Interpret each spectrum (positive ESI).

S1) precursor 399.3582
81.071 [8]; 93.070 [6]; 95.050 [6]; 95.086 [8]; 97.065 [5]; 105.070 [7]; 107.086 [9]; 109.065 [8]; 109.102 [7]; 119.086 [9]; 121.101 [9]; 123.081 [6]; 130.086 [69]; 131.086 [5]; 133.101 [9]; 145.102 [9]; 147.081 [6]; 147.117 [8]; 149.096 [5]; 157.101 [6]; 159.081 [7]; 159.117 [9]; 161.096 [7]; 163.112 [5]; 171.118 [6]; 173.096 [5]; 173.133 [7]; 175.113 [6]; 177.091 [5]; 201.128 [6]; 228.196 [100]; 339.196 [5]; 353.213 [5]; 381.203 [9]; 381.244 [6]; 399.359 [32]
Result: Likely formula C23H46N2O3 ([M+H]+, ion C23H47N2O3+). Confidence 0.87. RT = 10.0 min.
Peak assignments: 399.359: C23H47N2O3+ (precursor) | 228.196: C13H26NO2+ | 201.128: C14H17O+ | 177.091: C11H13O2+ | 175.113: C12H15O+ | 173.133: C13H17+ | 171.118: C13H15+ | 163.112: C11H15O+ | 161.096: C11H13O+ | 159.117: C12H15+ | 159.081: C11H11O+ | 149.096: C10H13O+ | 147.117: C11H15+ | 147.081: C10H11O+ | 131.086: C10H11+ | 130.086: C6H12NO2+ | 123.081: C8H11O+ | 121.101: C9H13+ | 119.086: C9H11+ | 109.102: C8H13+ | 109.065: C7H9O+ | 107.086: C8H11+ | 105.070: C8H9+ | 97.065: C6H9O+ | 95.086: C7H11+ | 95.050: C6H7O+ | 93.070: C7H9+ | 81.071: C6H9+

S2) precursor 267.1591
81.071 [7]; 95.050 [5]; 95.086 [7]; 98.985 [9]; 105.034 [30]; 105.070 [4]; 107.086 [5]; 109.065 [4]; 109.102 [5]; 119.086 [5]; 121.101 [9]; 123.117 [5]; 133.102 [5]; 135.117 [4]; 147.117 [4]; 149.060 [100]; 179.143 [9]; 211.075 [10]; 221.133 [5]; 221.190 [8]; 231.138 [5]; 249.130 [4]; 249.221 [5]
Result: Likely formula C15H22O4 ([M+H]+, ion C15H23O4+). Confidence 0.76. RT = 10.0 min.
Peak assignments: 231.138: C15H19O2+ (loss of 2 H2O) | 179.143: C12H19O+ (loss of C3H4O3) | 149.060: C9H9O2+ | 147.117: C11H15+ | 135.117: C10H15+ | 123.117: C9H15+ | 121.101: C9H13+ | 119.086: C9H11+ | 109.102: C8H13+ | 109.065: C7H9O+ | 107.086: C8H11+ | 105.070: C8H9+ | 105.034: C7H5O+ | 95.086: C7H11+ | 95.050: C6H7O+ | 81.071: C6H9+
Candidates for C15H22O4 [M+H]+, with the chance of each: 2-(2-butoxyethoxy)ethyl benzoate, CCCCOCCOCCOC(=O)c1ccccc1 (0.26) | something else (0.74)

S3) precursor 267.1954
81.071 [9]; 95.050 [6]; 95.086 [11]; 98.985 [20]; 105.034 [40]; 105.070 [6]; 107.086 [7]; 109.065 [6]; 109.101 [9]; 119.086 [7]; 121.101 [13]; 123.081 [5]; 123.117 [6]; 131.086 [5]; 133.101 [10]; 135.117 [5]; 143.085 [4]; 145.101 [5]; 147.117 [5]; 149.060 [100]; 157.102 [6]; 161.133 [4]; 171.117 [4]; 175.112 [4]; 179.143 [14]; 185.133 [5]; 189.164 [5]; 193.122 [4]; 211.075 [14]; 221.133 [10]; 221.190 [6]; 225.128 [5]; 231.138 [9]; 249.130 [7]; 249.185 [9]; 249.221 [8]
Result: Likely formula C16H26O3 ([M+H]+, ion C16H27O3+). RT = 10.0 min

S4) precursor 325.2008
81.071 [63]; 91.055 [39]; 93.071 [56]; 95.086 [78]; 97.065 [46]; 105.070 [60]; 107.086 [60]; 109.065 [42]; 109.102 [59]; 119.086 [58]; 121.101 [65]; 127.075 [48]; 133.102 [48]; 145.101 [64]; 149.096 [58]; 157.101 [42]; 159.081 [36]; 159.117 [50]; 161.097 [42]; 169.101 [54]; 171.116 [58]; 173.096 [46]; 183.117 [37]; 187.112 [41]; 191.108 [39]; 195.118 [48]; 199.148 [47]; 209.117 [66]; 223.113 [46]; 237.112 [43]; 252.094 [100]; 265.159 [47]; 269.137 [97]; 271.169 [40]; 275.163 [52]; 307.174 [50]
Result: Tentative composition C18H29O5+. Confidence 0.87. RT = 10.0 min.
Peak assignments: 237.112: C13H17O4+ (loss of C5H12O) | 223.113: C16H15O+ | 209.117: C12H17O3+ | 199.148: C15H19+ | 195.118: C15H15+ | 191.108: C12H15O2+ | 171.116: C13H15+ | 169.101: C13H13+ | 161.097: C11H13O+ | 159.117: C12H15+ | 159.081: C11H11O+ | 149.096: C10H13O+ | 127.075: C7H11O2+ | 121.101: C9H13+ | 119.086: C9H11+ | 109.102: C8H13+ | 109.065: C7H9O+ | 107.086: C8H11+ | 105.070: C8H9+ | 97.065: C6H9O+ | 95.086: C7H11+ | 93.071: C7H9+ | 91.055: C7H7+ | 81.071: C6H9+
Candidates for C18H28O5 [M+H]+, with the chance of each: COC1C=CC(C)(O)C=CC(=O)OC(C)C(C)C(O)CC=C1C (0.11) | COC1C=CC(C)(O)C=CC(=O)OC(C)C(C)CC(O)C=C1C (0.03) | something else (0.86)

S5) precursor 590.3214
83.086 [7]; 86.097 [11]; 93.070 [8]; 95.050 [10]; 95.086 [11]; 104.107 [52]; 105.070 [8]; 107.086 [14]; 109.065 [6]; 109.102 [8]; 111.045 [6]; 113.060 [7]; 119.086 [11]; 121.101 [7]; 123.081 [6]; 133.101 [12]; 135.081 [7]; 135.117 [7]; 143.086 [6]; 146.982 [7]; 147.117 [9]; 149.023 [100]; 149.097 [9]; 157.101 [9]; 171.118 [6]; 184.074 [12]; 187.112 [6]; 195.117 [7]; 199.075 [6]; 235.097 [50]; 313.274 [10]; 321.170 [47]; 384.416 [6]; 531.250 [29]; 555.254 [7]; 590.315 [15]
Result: A weak lead: LPC 22:6, C30H50NO7P, [M+Na]+. Confidence 0.57. RT = 10.0 min.
Peak assignments: 531.250: C27H41NaO7P+ (loss of C3H9N) | 313.274: C19H37O3+ | 235.097: C13H15O4+ | 199.075: C13H11O2+ | 195.117: C15H15+ | 187.112: C13H15O+ | 171.118: C13H15+ | 149.097: C10H13O+ | 149.023: C8H5O3+ | 147.117: C11H15+ | 146.982: C2H5NaO4P+ | 143.086: C11H11+ | 135.117: C10H15+ | 135.081: C9H11O+ | 123.081: C8H11O+ | 121.101: C9H13+ | 119.086: C9H11+ | 113.060: C6H9O2+ | 111.045: C6H7O2+ | 109.102: C8H13+ | 109.065: C7H9O+ | 107.086: C8H11+ | 105.070: C8H9+ | 104.107: C5H14NO+ | 95.086: C7H11+ | 95.050: C6H7O+ | 93.070: C7H9+ | 86.097: C5H12N+ | 83.086: C6H11+

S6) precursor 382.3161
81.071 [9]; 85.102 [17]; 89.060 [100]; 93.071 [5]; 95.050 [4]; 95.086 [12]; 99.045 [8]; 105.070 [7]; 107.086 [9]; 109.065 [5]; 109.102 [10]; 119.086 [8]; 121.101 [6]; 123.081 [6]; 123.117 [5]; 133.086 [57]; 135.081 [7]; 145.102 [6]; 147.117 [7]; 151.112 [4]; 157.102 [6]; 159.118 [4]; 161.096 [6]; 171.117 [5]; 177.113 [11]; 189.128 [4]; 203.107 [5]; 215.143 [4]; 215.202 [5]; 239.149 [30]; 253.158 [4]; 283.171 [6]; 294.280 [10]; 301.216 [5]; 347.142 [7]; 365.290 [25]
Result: Likely formula C19H40O6 ([M+NH4]+, ion C19H44NO6+). This scan alone may not settle the call. Confidence 0.88. RT = 10.0 min.
Peak assignments: 239.149: C10H23O6+ | 189.128: C13H17O+ | 177.113: C8H17O4+ | 171.117: C13H15+ | 161.096: C11H13O+ | 159.118: C12H15+ | 151.112: C10H15O+ | 147.117: C11H15+ | 135.081: C9H11O+ | 123.117: C9H15+ | 123.081: C8H11O+ | 121.101: C9H13+ | 119.086: C9H11+ | 109.102: C8H13+ | 109.065: C7H9O+ | 107.086: C8H11+ | 105.070: C8H9+ | 99.045: C5H7O2+ | 95.086: C7H11+ | 95.050: C6H7O+ | 93.071: C7H9+ | 89.060: C4H9O2+ | 85.102: C6H13+ | 81.071: C6H9+

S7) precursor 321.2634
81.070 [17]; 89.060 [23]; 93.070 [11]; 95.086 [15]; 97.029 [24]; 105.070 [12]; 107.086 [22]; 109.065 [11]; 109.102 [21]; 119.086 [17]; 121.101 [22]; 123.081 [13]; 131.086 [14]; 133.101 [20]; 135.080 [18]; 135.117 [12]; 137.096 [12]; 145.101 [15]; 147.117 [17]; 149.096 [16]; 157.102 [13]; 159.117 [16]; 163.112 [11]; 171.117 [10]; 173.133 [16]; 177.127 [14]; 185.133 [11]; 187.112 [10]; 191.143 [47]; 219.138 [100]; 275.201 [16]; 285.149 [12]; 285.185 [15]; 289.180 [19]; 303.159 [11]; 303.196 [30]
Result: Likely formula C17H36O5 ([M+H]+, ion C17H37O5+). This scan alone may not settle the call. Confidence 0.93. RT = 10.0 min.
Peak assignments: 173.133: C13H17+ | 163.112: C11H15O+ | 159.117: C12H15+ | 149.096: C10H13O+ | 147.117: C11H15+ | 137.096: C9H13O+ | 135.117: C10H15+ | 135.080: C9H11O+ | 131.086: C10H11+ | 123.081: C8H11O+ | 121.101: C9H13+ | 119.086: C9H11+ | 109.102: C8H13+ | 109.065: C7H9O+ | 107.086: C8H11+ | 105.070: C8H9+ | 97.029: C5H5O2+ | 95.086: C7H11+ | 93.070: C7H9+ | 81.070: C6H9+
Candidates for C17H36O5 [M+H]+, with the chance of each: 2-[2-[2-(2-nonoxyethoxy)ethoxy]ethoxy]ethanol, CCCCCCCCCOCCOCCOCCOCCO (0.24) | something else (0.76)

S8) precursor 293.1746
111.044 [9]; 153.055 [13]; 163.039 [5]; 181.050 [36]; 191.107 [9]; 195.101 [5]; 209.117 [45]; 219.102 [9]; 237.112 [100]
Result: Likely formula C17H24O4 ([M+H]+, ion C17H25O4+). Confidence 0.83. RT = 10.0 min.
Peak assignments: 237.112: C13H17O4+ (loss of C4H8) | 219.102: C13H15O3+ (loss of C4H10O) | 209.117: C12H17O3+ (loss of C5H8O) | 195.101: C11H15O3+ (loss of C6H10O) | 191.107: C12H15O2+ | 181.050: C9H9O4+ | 163.039: C9H7O3+ | 153.055: C8H9O3+ | 111.044: C6H7O2+

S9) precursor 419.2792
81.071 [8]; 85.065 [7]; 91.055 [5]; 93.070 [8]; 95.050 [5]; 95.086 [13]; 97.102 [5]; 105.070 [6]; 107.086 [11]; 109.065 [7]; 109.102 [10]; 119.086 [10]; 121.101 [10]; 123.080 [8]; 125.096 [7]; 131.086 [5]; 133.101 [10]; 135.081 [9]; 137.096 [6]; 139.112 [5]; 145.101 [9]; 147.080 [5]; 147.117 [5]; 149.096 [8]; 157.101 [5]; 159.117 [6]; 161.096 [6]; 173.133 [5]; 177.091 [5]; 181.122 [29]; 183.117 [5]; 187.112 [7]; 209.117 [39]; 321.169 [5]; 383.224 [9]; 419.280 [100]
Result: Tentatively smenopyrone, CCc1oc(C(C)C(O)C(C)C2=C(C)C(=O)C(C)C(C(C)CC)O2)c(C)c(=O)c1C or a related isomer (C25H38O5, [M+H]+). Confidence 0.54. RT = 10.0 min.
Peak assignments: 419.280: C25H39O5+ (precursor) | 209.117: C12H17O3+ | 187.112: C13H15O+ | 183.117: C14H15+ | 181.122: C11H17O2+ | 177.091: C11H13O2+ | 173.133: C13H17+ | 161.096: C11H13O+ | 159.117: C12H15+ | 149.096: C10H13O+ | 147.117: C11H15+ | 147.080: C10H11O+ | 139.112: C9H15O+ | 137.096: C9H13O+ | 135.081: C9H11O+ | 131.086: C10H11+ | 125.096: C8H13O+ | 123.080: C8H11O+ | 121.101: C9H13+ | 119.086: C9H11+ | 109.102: C8H13+ | 109.065: C7H9O+ | 107.086: C8H11+ | 105.070: C8H9+ | 97.102: C7H13+ | 95.086: C7H11+ | 95.050: C6H7O+ | 93.070: C7H9+ | 91.055: C7H7+ | 85.065: C5H9O+ | 81.071: C6H9+
Candidates for C25H38O5 [M+H]+, with the chance of each: smenopyrone, CCc1oc(C(C)C(O)C(C)C2=C(C)C(=O)C(C)C(C(C)CC)O2)c(C)c(=O)c1C (0.17) | something else (0.83)

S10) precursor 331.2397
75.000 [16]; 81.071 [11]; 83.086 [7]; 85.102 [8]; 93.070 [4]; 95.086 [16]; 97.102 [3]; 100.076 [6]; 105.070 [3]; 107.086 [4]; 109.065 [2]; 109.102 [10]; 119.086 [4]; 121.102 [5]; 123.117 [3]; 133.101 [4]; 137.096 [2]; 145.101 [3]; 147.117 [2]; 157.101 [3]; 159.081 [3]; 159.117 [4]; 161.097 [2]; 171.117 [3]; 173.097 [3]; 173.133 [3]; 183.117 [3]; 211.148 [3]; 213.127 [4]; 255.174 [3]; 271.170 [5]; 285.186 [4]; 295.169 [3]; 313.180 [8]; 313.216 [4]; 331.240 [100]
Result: By mass alone: 173.133 C13H17+, 171.117 C13H15+, 159.117 C12H15+, 137.096 C9H13O+, 123.117 C9H15+, 121.102 C9H13+, 119.086 C9H11+, 109.102 C8H13+, 109.065 C7H9O+, 107.086 C8H11+, 105.070 C8H9+, 100.076 C5H10NO+, 97.102 C7H13+, 95.086 C7H11+, 93.070 C7H9+, 85.102 C6H13+, 83.086 C6H11+, 81.071 C6H9+. RT = 10.1 min

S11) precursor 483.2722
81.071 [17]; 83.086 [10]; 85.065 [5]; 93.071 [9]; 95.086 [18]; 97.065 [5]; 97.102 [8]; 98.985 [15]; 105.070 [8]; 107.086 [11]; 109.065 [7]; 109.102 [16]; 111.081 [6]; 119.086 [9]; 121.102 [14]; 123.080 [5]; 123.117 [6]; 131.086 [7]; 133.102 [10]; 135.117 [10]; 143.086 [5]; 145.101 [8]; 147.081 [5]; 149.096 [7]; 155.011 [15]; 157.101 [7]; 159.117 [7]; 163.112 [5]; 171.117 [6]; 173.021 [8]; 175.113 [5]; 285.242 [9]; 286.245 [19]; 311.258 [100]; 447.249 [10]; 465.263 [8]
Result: Likely formula C22H43O9P ([M+H]+, ion C22H44O9P+). Likely class: Glycerophospholipids. Confidence 0.94. RT = 10.1 min.
Peak assignments: 465.263: C22H42O8P+ (loss of H2O) | 311.258: C19H35O3+ | 285.242: C17H33O3+ | 175.113: C12H15O+ | 173.021: C3H10O6P+ | 171.117: C13H15+ | 163.112: C11H15O+ | 159.117: C12H15+ | 155.011: C3H8O5P+ | 149.096: C10H13O+ | 147.081: C10H11O+ | 143.086: C11H11+ | 135.117: C10H15+ | 131.086: C10H11+ | 123.117: C9H15+ | 123.080: C8H11O+ | 121.102: C9H13+ | 119.086: C9H11+ | 111.081: C7H11O+ | 109.102: C8H13+ | 109.065: C7H9O+ | 107.086: C8H11+ | 105.070: C8H9+ | 98.985: H4O4P+ | 97.102: C7H13+ | 97.065: C6H9O+ | 95.086: C7H11+ | 93.071: C7H9+ | 85.065: C5H9O+ | 83.086: C6H11+ | 81.071: C6H9+

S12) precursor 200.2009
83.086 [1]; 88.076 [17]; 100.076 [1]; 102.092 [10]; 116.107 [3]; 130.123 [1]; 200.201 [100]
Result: [M+H]+ of C12H25NO; probably Dodecanamide, CCCCCCCCCCCC(N)=O or a near isomer. Confidence 0.82. RT = 10.1 min.
Peak assignments: 200.201: C12H26NO+ (precursor) | 130.123: C7H16NO+ (loss of C5H10) | 116.107: C6H14NO+ (loss of C6H12) | 102.092: C5H12NO+ (loss of C7H14) | 100.076: C5H10NO+ | 88.076: C4H10NO+ | 83.086: C6H11+
Candidates for C12H25NO [M+H]+, with the chance of each: Dodecanamide, CCCCCCCCCCCC(N)=O (0.82) | something else (0.18)

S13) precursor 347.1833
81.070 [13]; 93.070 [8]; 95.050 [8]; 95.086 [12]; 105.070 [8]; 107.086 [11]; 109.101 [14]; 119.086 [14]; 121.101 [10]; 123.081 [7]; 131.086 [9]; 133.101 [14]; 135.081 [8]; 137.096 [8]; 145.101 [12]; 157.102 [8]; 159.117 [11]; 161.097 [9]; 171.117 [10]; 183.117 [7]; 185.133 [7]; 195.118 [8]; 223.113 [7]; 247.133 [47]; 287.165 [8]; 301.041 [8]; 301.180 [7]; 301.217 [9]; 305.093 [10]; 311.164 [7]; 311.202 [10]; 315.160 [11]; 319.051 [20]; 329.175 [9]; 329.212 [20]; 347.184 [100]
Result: Tentative composition C18H28NaO5+. This scan alone may not settle the call. Confidence 0.73. RT = 10.1 min.
Peak assignments: 347.184: C18H28NaO5+ (precursor) | 287.165: C18H23O3+ (loss of H5NaO2) | 247.133: C15H19O3+ | 223.113: C16H15O+ | 195.118: C15H15+ | 185.133: C14H17+ | 183.117: C14H15+ | 171.117: C13H15+ | 161.097: C11H13O+ | 159.117: C12H15+ | 137.096: C9H13O+ | 135.081: C9H11O+ | 131.086: C10H11+ | 123.081: C8H11O+ | 121.101: C9H13+ | 119.086: C9H11+ | 109.101: C8H13+ | 107.086: C8H11+ | 105.070: C8H9+ | 95.086: C7H11+ | 95.050: C6H7O+ | 93.070: C7H9+ | 81.070: C6H9+

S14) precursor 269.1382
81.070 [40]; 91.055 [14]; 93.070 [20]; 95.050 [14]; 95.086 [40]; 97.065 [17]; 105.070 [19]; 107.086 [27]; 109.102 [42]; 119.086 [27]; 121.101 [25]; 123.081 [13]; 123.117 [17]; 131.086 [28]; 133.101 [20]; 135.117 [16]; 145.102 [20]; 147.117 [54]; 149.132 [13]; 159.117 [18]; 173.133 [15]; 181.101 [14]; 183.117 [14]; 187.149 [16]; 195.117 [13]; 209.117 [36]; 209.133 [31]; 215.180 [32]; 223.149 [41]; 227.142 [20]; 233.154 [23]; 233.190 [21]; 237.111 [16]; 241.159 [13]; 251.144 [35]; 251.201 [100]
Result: Likely formula C14H20O5 ([M+H]+, ion C14H21O5+). This scan alone may not settle the call. Confidence 0.77. RT = 10.1 min.
Peak assignments: 209.117: C12H17O3+ (loss of C2H4O2) | 173.133: C13H17+ (loss of CH4O5) | 159.117: C12H15+ | 149.132: C11H17+ | 147.117: C11H15+ | 135.117: C10H15+ | 131.086: C10H11+ | 123.117: C9H15+ | 123.081: C8H11O+ | 121.101: C9H13+ | 119.086: C9H11+ | 109.102: C8H13+ | 107.086: C8H11+ | 105.070: C8H9+ | 97.065: C6H9O+ | 95.086: C7H11+ | 95.050: C6H7O+ | 93.070: C7H9+ | 91.055: C7H7+ | 81.070: C6H9+

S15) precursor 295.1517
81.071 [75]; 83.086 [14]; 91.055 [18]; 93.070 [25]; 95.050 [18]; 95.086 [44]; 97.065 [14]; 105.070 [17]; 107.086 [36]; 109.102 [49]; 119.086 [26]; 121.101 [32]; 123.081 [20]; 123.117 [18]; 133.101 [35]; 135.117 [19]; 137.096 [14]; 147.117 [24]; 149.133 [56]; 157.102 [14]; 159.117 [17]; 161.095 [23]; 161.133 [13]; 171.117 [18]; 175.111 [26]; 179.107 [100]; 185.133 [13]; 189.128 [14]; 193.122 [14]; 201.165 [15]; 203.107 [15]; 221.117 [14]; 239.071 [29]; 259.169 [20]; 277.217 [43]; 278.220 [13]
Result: Tentative composition C14H24NaO5+. This ion alone may not settle the call. Confidence 0.82. RT = 10.1 min.
Peak assignments: 203.107: C13H15O2+ (loss of CH9NaO3) | 193.122: C12H17O2+ | 189.128: C13H17O+ | 179.107: C11H15O2+ | 175.111: C12H15O+ | 171.117: C13H15+ | 161.133: C12H17+ | 159.117: C12H15+ | 149.133: C11H17+ | 147.117: C11H15+ | 137.096: C9H13O+ | 135.117: C10H15+ | 123.117: C9H15+ | 123.081: C8H11O+ | 121.101: C9H13+ | 119.086: C9H11+ | 109.102: C8H13+ | 107.086: C8H11+ | 105.070: C8H9+ | 97.065: C6H9O+ | 95.086: C7H11+ | 95.050: C6H7O+ | 93.070: C7H9+ | 91.055: C7H7+ | 83.086: C6H11+ | 81.071: C6H9+

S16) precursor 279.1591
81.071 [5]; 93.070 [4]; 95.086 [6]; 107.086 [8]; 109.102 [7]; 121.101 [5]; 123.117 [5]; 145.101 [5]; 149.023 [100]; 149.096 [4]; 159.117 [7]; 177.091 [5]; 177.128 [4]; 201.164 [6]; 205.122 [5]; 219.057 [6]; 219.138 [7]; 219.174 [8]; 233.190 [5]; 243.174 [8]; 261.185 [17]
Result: Likely formula C16H22O4 ([M+H]+, ion C16H23O4+). Likely class: Benzene and substituted derivatives. Confidence 1.00. RT = 10.1 min.
Peak assignments: 219.138: C14H19O2+ (loss of C2H4O2) | 201.164: C15H21+ (loss of CH2O4) | 177.128: C12H17O+ | 177.091: C11H13O2+ | 159.117: C12H15+ | 149.096: C10H13O+ | 149.023: C8H5O3+ | 123.117: C9H15+ | 121.101: C9H13+ | 109.102: C8H13+ | 107.086: C8H11+ | 95.086: C7H11+ | 93.070: C7H9+ | 81.071: C6H9+
Candidates for C16H22O4 [M+H]+, with the chance of each: Dibutyl phthalate, CCCCOC(=O)c1ccccc1C(=O)OCCCC (0.16) | Octyl hydrogen phthalate, CCCCCCCCOC(=O)c1ccccc1C(=O)O (0.11) | Diisobutyl phthalate, CC(C)COC(=O)c1ccccc1C(=O)OCC(C)C (0.09) | Di-tert-butyl phthalate, CC(C)(C)OC(=O)c1ccccc1C(=O)OC(C)(C)C (0.08) | MEHP, CCCCC(CC)COC(=O)c1ccccc1C(=O)O (0.05) | something else (0.51)

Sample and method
Source given for the study: environmental samples
Instrument: Q Exactive
Preparation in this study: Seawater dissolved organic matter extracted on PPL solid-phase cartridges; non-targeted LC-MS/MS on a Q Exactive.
Run details: extract: PPL solid-phase extraction; setting: California Current Ecosystem, summer 2019; material: seawater dissolved organic matter, PPL extract
Title: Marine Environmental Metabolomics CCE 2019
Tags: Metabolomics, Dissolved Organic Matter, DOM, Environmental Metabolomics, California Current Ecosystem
